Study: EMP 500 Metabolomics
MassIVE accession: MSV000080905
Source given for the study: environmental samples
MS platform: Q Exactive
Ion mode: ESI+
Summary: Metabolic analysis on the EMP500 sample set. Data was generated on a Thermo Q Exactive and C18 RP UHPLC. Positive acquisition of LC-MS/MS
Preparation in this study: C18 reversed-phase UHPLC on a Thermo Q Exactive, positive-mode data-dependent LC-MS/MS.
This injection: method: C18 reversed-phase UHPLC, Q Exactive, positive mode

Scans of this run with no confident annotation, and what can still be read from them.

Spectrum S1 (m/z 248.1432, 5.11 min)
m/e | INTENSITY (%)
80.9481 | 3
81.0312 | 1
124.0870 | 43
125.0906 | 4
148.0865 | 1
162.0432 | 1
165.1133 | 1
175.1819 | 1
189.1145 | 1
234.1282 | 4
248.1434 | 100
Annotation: Ranked ion formulas (unconfirmed): C10H22N3O2S+ (55% of fragment height).

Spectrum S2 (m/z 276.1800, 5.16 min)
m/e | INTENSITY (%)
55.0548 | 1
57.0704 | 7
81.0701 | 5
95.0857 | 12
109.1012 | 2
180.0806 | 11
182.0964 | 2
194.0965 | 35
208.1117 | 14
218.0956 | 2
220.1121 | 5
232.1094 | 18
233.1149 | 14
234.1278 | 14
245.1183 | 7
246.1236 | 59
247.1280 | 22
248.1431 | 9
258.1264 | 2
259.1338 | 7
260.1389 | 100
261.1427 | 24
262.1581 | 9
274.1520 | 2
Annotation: Low-mass fragments fit 95.0857 C7H11+, 81.0701 C6H9+, 57.0704 C4H9+.

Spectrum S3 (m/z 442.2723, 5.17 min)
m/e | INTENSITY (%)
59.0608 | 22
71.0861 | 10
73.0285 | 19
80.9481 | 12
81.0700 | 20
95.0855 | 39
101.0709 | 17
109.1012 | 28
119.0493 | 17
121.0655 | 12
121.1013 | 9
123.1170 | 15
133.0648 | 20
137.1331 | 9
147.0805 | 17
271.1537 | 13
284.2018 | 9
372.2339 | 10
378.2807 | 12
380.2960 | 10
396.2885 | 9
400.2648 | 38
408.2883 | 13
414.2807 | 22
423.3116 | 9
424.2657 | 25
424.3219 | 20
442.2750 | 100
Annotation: Low-mass fragments fit 137.1331 C10H17+, 123.1170 C9H15+, 121.1013 C9H13+, 121.0655 C8H9O+, 109.1012 C8H13+, 101.0709 C4H9N2O+, 95.0855 C7H11+, 81.0700 C6H9+, 73.0285 C3H5O2+, 71.0861 C5H11+, 59.0608 C2H7N2+. Ranked ion formulas (unconfirmed): C30H36NO2+ (69% of fragment height).

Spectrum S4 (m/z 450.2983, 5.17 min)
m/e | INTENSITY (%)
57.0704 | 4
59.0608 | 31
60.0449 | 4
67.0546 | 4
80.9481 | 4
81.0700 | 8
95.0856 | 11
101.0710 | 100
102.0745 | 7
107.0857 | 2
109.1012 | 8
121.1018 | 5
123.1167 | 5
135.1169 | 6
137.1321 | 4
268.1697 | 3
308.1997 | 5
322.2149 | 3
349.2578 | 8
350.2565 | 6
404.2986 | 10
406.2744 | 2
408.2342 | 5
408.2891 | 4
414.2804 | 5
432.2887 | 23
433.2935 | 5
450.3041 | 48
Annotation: Neutral losses: H2O to 432.2887. Low-mass fragments fit 135.1169 C10H15+, 123.1167 C9H15+, 109.1012 C8H13+, 101.0710 C4H9N2O+, 95.0856 C7H11+, 81.0700 C6H9+, 59.0608 C2H7N2+. Ranked ion formulas (unconfirmed): C25H36N7O+ (76% of fragment height).

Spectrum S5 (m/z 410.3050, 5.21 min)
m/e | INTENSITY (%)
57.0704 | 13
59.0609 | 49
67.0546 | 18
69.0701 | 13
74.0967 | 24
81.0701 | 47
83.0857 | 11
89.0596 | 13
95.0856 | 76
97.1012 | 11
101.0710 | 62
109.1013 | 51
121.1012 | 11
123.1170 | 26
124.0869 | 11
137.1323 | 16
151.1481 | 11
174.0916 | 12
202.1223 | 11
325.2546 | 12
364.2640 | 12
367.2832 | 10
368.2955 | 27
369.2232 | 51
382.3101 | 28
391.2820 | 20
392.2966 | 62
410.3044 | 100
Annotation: Best ion formula, uncertain: C27H40NO2+.
Peaks: 410.3044: C27H40NO2+ (precursor) | 392.2966: C27H38NO+ | 382.3101: C26H40NO+ | 368.2955: C25H38NO+ | 364.2640: C25H34NO+ | 202.1223: C13H16NO+ | 174.0916: C11H12NO+ | 151.1481: C11H19+ | 137.1323: C10H17+ | 123.1170: C9H15+ | 121.1012: C9H13+ | 109.1013: C8H13+ | 97.1012: C7H13+ | 95.0856: C7H11+ | 83.0857: C6H11+ | 81.0701: C6H9+ | 74.0967: C4H12N+ | 69.0701: C5H9+ | 67.0546: C5H7+ | 57.0704: C4H9+

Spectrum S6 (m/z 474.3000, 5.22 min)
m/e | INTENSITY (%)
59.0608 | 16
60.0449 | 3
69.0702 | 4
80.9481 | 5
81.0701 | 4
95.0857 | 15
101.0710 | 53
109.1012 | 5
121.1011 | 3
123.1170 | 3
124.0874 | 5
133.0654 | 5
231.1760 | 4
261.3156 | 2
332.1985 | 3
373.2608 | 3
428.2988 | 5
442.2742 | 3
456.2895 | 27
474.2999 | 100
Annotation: Neutral losses: H2O to 456.2895. Low-mass fragments fit 123.1170 C9H15+, 121.1011 C9H13+, 109.1012 C8H13+, 101.0710 C4H9N2O+, 95.0857 C7H11+, 81.0701 C6H9+, 69.0702 C5H9+, 60.0449 C2H6NO+, 59.0608 C2H7N2+.

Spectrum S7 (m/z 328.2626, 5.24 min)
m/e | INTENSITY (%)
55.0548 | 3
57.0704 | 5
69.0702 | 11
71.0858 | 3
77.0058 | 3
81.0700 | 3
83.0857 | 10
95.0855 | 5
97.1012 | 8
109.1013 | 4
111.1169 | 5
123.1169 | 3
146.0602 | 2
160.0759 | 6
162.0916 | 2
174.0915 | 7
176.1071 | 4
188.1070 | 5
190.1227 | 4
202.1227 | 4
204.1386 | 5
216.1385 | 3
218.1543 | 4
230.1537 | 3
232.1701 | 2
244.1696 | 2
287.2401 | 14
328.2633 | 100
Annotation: Low-mass fragments fit 123.1169 C9H15+, 111.1169 C8H15+, 109.1013 C8H13+, 97.1012 C7H13+, 95.0855 C7H11+, 83.0857 C6H11+, 81.0700 C6H9+, 71.0858 C5H11+, 69.0702 C5H9+, 57.0704 C4H9+, 55.0548 C4H7+.

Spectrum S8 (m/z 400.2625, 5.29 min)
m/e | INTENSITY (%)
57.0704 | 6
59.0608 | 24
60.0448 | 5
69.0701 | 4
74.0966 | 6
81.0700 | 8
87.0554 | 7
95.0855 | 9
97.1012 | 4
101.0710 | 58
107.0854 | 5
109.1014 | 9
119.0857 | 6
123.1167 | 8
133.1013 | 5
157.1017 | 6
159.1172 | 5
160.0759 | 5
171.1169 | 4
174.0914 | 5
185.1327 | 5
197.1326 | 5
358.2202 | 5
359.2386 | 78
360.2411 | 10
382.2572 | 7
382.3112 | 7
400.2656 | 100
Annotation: Low-mass fragments fit 171.1169 C13H15+, 159.1172 C12H15+, 157.1017 C12H13+, 133.1013 C10H13+, 123.1167 C9H15+, 119.0857 C9H11+, 109.1014 C8H13+, 107.0854 C8H11+, 101.0710 C4H9N2O+, 97.1012 C7H13+, 95.0855 C7H11+, 87.0554 C3H7N2O+, 81.0700 C6H9+, 74.0966 C4H12N+, 69.0701 C5H9+, 60.0448 C2H6NO+, 59.0608 C2H7N2+, 57.0704 C4H9+.

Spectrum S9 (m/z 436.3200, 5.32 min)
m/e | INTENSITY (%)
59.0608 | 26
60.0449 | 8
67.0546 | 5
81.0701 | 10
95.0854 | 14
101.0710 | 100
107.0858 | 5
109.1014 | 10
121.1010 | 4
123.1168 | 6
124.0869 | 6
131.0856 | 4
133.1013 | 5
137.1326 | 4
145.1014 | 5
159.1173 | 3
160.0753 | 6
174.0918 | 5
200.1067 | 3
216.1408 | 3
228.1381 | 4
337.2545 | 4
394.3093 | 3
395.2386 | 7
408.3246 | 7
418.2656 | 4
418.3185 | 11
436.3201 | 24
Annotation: Low-mass fragments fit 145.1014 C11H13+, 124.0869 C6H10N3+, 123.1168 C9H15+, 109.1014 C8H13+, 101.0710 C4H9N2O+, 95.0854 C7H11+, 81.0701 C6H9+, 60.0449 C2H6NO+, 59.0608 C2H7N2+.

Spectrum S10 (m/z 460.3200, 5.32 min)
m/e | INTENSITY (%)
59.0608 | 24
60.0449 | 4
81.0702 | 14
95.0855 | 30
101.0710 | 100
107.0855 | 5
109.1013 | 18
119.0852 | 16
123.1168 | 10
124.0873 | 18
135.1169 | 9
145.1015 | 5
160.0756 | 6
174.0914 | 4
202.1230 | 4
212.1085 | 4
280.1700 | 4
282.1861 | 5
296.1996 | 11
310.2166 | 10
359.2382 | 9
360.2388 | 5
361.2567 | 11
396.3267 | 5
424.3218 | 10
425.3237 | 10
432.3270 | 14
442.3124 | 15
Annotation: Low-mass fragments fit 145.1015 C11H13+, 135.1169 C10H15+, 123.1168 C9H15+, 119.0852 C9H11+, 109.1013 C8H13+, 107.0855 C8H11+, 101.0710 C4H9N2O+, 95.0855 C7H11+, 81.0702 C6H9+, 59.0608 C2H7N2+. Ranked ion formulas (unconfirmed): C23H46N3O4S+ (91% of fragment height).

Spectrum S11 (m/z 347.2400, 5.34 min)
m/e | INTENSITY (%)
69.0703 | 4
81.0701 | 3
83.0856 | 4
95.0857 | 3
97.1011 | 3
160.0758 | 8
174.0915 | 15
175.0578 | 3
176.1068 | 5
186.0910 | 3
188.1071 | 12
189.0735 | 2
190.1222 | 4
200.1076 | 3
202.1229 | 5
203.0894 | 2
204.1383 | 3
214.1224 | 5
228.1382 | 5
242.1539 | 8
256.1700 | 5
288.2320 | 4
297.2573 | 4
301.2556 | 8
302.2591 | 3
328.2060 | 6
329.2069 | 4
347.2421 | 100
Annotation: Low-mass fragments fit 97.1011 C7H13+, 95.0857 C7H11+, 83.0856 C6H11+, 81.0701 C6H9+, 69.0703 C5H9+.

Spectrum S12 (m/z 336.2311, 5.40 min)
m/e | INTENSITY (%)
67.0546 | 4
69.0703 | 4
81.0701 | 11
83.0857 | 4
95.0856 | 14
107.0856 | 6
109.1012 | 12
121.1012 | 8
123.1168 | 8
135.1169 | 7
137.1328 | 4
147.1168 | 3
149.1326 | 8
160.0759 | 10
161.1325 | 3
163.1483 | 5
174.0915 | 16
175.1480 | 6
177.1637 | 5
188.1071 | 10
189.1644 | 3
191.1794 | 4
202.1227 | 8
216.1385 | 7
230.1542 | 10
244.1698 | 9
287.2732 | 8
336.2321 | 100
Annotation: Best ion formula, uncertain: C23H30NO+. Possibly formed in the source.
Peaks: 336.2321: C23H30NO+ (precursor) | 244.1698: C16H22NO+ | 230.1542: C15H20NO+ | 216.1385: C14H18NO+ | 202.1227: C13H16NO+ | 191.1794: C14H23+ | 189.1644: C14H21+ | 188.1071: C12H14NO+ | 177.1637: C13H21+ | 175.1480: C13H19+ | 174.0915: C11H12NO+ | 163.1483: C12H19+ | 161.1325: C12H17+ | 160.0759: C10H10NO+ | 149.1326: C11H17+ | 147.1168: C11H15+ | 137.1328: C10H17+ | 135.1169: C10H15+ | 123.1168: C9H15+ | 121.1012: C9H13+ | 109.1012: C8H13+ | 107.0856: C8H11+ | 95.0856: C7H11+ | 83.0857: C6H11+ | 81.0701: C6H9+ | 69.0703: C5H9+ | 67.0546: C5H7+

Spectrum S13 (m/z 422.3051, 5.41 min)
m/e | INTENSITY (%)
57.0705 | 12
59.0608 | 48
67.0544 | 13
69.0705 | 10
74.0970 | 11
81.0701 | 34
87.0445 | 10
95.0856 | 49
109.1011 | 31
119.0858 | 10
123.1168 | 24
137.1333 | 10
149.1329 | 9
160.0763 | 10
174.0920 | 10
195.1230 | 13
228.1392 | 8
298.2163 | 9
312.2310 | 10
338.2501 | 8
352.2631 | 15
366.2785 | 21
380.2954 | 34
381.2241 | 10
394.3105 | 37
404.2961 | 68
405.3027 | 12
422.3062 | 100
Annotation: Neutral losses: H2O to 404.2961, CO to 394.3105, C2H2O to 380.2954. Low-mass fragments fit 149.1329 C11H17+, 137.1333 C10H17+, 123.1168 C9H15+, 119.0858 C9H11+, 109.1011 C8H13+, 95.0856 C7H11+, 87.0445 C4H7O2+, 81.0701 C6H9+, 74.0970 C4H12N+, 69.0705 C5H9+, 67.0544 C5H7+, 59.0608 C2H7N2+, 57.0705 C4H9+.

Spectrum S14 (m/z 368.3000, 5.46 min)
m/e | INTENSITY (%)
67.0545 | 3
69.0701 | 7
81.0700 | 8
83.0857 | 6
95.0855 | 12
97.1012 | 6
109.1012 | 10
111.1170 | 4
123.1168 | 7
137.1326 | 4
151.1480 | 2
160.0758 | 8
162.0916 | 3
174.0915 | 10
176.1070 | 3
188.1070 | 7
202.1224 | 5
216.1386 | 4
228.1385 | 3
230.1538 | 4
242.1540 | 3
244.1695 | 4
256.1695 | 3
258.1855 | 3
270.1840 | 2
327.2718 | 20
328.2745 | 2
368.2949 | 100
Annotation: Low-mass fragments fit 151.1480 C11H19+, 137.1326 C10H17+, 123.1168 C9H15+, 111.1170 C8H15+, 109.1012 C8H13+, 97.1012 C7H13+, 95.0855 C7H11+, 83.0857 C6H11+, 81.0700 C6H9+, 69.0701 C5H9+, 67.0545 C5H7+.

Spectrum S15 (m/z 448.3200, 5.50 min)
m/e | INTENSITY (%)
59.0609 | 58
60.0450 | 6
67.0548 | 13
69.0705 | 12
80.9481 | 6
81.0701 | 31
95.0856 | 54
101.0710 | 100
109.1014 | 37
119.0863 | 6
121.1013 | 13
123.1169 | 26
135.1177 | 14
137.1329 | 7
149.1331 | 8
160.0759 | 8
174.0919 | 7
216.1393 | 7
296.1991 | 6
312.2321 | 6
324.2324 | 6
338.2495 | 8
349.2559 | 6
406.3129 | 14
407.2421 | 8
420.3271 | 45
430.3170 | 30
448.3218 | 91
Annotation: Low-mass fragments fit 149.1331 C11H17+, 137.1329 C10H17+, 135.1177 C10H15+, 123.1169 C9H15+, 121.1013 C9H13+, 119.0863 C9H11+, 109.1014 C8H13+, 101.0710 C4H9N2O+, 95.0856 C7H11+, 81.0701 C6H9+, 69.0705 C5H9+, 67.0548 C5H7+, 60.0450 C2H6NO+, 59.0609 C2H7N2+.

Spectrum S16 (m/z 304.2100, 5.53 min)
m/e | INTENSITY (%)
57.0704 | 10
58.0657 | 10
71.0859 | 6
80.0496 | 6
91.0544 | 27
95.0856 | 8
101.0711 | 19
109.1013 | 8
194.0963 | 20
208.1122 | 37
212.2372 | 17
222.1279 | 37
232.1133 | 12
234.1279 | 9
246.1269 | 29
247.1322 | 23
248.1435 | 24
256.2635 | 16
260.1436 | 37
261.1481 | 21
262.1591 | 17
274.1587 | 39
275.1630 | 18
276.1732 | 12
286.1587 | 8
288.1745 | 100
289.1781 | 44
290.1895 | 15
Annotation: Low-mass fragments fit 109.1013 C8H13+, 101.0711 C4H9N2O+, 95.0856 C7H11+, 91.0544 C7H7+, 80.0496 C5H6N+, 71.0859 C5H11+, 58.0657 C3H8N+, 57.0704 C4H9+. Often a marker: 91.0544 (benzyl or tropylium); isomers are possible.

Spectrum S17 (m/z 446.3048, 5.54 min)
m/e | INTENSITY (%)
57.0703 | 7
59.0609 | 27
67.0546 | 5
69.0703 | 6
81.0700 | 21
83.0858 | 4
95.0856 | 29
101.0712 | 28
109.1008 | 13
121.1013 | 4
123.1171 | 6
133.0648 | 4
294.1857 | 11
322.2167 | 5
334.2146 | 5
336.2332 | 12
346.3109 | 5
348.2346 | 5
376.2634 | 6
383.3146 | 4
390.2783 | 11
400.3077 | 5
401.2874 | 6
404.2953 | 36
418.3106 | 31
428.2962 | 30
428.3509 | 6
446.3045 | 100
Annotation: Neutral losses: CO to 418.3106, C2H2O to 404.2953. Ranked ion formulas (unconfirmed): C30H40NO2+ (76% of fragment height); C22H44N3O4S+ (90% of fragment height). Assuming C30H40NO2+: assigned ions: 428.2962 C30H38NO+, 418.3106 C29H40NO+, 404.2953 C28H38NO+, 390.2783 C27H36NO+, 376.2634 C26H34NO+, 336.2332 C23H30NO+, 322.2167 C22H28NO+, 294.1857 C20H24NO+, 133.0648 C9H9O+, 123.1171 C9H15+, 121.1013 C9H13+, 109.1008 C8H13+, 95.0856 C7H11+, 83.0858 C6H11+, 81.0700 C6H9+, 69.0703 C5H9+, 67.0546 C5H7+, 57.0703 C4H9+.

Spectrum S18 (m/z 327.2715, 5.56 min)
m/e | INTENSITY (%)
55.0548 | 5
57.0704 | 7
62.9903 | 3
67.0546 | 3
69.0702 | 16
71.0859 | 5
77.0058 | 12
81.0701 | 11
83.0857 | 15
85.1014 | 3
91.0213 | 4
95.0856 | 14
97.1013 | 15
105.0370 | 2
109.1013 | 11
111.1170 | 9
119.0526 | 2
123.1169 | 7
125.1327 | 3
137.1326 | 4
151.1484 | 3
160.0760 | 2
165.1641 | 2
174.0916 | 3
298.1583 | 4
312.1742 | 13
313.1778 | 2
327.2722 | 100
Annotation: Low-mass fragments fit 165.1641 C12H21+, 151.1484 C11H19+, 137.1326 C10H17+, 125.1327 C9H17+, 123.1169 C9H15+, 111.1170 C8H15+, 109.1013 C8H13+, 97.1013 C7H13+, 95.0856 C7H11+, 85.1014 C6H13+, 83.0857 C6H11+, 81.0701 C6H9+, 71.0859 C5H11+, 69.0702 C5H9+, 67.0546 C5H7+, 57.0704 C4H9+, 55.0548 C4H7+. Ranked ion formulas (unconfirmed): C20H39OS+ (87% of fragment height).

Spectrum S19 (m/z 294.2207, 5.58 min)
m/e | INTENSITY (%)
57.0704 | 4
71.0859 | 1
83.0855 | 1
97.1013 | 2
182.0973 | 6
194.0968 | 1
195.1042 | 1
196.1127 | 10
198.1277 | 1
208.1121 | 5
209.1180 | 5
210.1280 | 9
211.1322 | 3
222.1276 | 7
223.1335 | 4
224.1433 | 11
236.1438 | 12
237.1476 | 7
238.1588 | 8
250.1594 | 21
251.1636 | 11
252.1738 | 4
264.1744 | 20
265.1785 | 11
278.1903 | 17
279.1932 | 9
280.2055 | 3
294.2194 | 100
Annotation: Neutral losses: C3H6 to 252.1738, C4H8 to 238.1588. Low-mass fragments fit 97.1013 C7H13+, 83.0855 C6H11+, 71.0859 C5H11+, 57.0704 C4H9+. Ranked ion formulas (unconfirmed): C21H28N+ (69% of fragment height).
